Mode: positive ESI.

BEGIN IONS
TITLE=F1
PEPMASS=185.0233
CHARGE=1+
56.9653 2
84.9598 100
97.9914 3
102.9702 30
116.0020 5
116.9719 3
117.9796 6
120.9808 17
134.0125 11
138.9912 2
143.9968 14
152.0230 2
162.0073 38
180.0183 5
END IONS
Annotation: Probably not a sample metabolite as such: calcium adduct ion, CaC5H9N2O3+. (p = 0.93). Observed at 2.9 min.

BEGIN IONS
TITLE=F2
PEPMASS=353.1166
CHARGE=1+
59.0608 10 C2H7N2+
87.0263 6 C4H7S+
91.0542 17 C7H7+
100.0393 18 C4H6NO2+
114.0372 18 C5H8NS+
128.0528 81 C6H10NS+
136.0758 19 C8H10NO+
146.0632 9 C6H12NOS+
160.0427 96 C6H10NO2S+
174.0584 100 C7H12NO2S+
177.1021 13 C10H13N2O+
217.0643 12 C8H13N2O3S+
263.1209 15 C14H19N2OS+ (C2H2O4 lost)
309.1261 44 C15H21N2O3S+ (CO2 lost)
END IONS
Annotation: [M+H]+ of C16H20N2O5S; best candidate, uncertain: Benzylpenicilloic acid, CC1(C)SC(C(NC(=O)Cc2ccccc2)C(=O)O)NC1C(=O)O. Class: Carboxylic acids and derivatives. (p = 0.70). Observed at 3.0 min.
Possible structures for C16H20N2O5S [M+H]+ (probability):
Benzylpenicilloic acid, CC1(C)SC(C(NC(=O)Cc2ccccc2)C(=O)O)NC1C(=O)O: 70%
CC1(C)C(C(=O)O)N2C(=O)C(NC(=O)Cc3ccccc3)C2[SH]1O: 7%
something else: 23%

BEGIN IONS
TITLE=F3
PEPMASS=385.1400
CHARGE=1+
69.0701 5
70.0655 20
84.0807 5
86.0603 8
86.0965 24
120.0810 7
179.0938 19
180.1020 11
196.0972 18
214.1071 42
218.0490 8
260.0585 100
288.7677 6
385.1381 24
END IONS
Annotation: Fragments with one fitting formula: 120.0810 C8H10N+, 86.0965 C5H12N+, 86.0603 C4H8NO+, 84.0807 C5H10N+, 70.0655 C4H8N+, 69.0701 C5H9+. Often a marker: 86.0965 (leucine or isoleucine immonium), 70.0655 (proline immonium); isomers are possible. Formula candidates: C15H26N2NaO6S+ (83% of fragment height). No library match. Observed at 2.9 min.

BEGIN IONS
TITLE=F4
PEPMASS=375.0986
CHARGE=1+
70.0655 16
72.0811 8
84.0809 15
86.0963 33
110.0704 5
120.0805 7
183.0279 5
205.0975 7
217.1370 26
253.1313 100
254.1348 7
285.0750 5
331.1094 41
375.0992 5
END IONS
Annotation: Losses from the precursor: CO2 to 331.1094. Fragments with one fitting formula: 120.0805 C8H10N+, 86.0963 C5H12N+, 84.0809 C5H10N+, 72.0811 C4H10N+, 70.0655 C4H8N+. Often a marker: 86.0963 (leucine or isoleucine immonium), 84.0809 (lysine or pipecolate immonium), 70.0655 (proline immonium); isomers are possible. No confident formula. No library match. Observed at 3.0 min.

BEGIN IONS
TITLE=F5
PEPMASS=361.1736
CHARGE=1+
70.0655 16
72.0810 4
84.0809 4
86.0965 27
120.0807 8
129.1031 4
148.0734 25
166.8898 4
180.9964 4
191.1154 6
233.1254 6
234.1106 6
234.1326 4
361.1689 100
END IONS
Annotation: Fragments with one fitting formula: 120.0807 C8H10N+, 86.0965 C5H12N+, 84.0809 C5H10N+, 72.0810 C4H10N+, 70.0655 C4H8N+. Often a marker: 120.0807 (phenylalanine immonium), 86.0965 (leucine or isoleucine immonium), 84.0809 (lysine or pipecolate immonium); isomers are possible. No confident formula. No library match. Observed at 2.9 min.

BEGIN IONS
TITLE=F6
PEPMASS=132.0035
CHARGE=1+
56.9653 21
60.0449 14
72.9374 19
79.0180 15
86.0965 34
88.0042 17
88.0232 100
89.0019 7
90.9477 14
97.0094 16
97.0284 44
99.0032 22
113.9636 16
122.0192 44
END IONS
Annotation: No confident formula. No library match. Observed at 2.9 min.

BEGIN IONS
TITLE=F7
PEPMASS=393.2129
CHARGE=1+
70.0656 6 C4H8N+
86.0964 99 C5H12N+
120.0806 68 C8H10N+
141.1023 7 C7H13N2O+
149.0232 16 C8H5O3+
150.0267 16
155.1178 17 C8H15N2O+
166.0876 9
183.1123 24 C9H15N2O2+
192.0332 6
200.1391 100 C9H18N3O2+
217.0965 10 C12H13N2O2+
228.1341 18 C10H18N3O3+
235.1078 33 C12H15N2O3+
END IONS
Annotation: Tentatively Asn-Ile-Phe, CCC(C)C(NC(=O)C(N)CC(N)=O)C(=O)NC(Cc1ccccc1)C(=O)O or a related isomer (C19H28N4O5, [M+H]+). Class: Polypeptides. (p = 0.52). Observed at 3.0 min.
Possible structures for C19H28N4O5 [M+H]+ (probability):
Asn-Ile-Phe, CCC(C)C(NC(=O)C(N)CC(N)=O)C(=O)NC(Cc1ccccc1)C(=O)O: 9%
Asn-Leu-Phe, CC(C)CC(NC(=O)C(N)CC(N)=O)C(=O)NC(Cc1ccccc1)C(=O)O: 8%
something else: 83%

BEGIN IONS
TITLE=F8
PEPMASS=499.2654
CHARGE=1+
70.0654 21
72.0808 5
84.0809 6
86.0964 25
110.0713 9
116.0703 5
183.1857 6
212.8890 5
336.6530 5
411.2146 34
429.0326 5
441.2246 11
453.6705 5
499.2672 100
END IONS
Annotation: Fragments with one fitting formula: 116.0703 C5H10NO2+, 110.0713 C5H8N3+, 86.0964 C5H12N+, 84.0809 C5H10N+, 72.0808 C4H10N+, 70.0654 C4H8N+. Often a marker: 110.0713 (histidine immonium), 86.0964 (leucine or isoleucine immonium), 84.0809 (lysine or pipecolate immonium); isomers are possible. No confident formula. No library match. Observed at 2.9 min.

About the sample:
Sample origin: Rattus norvegicus
Instrument: maXis
Method: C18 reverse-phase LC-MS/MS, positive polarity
Material: feces
Title: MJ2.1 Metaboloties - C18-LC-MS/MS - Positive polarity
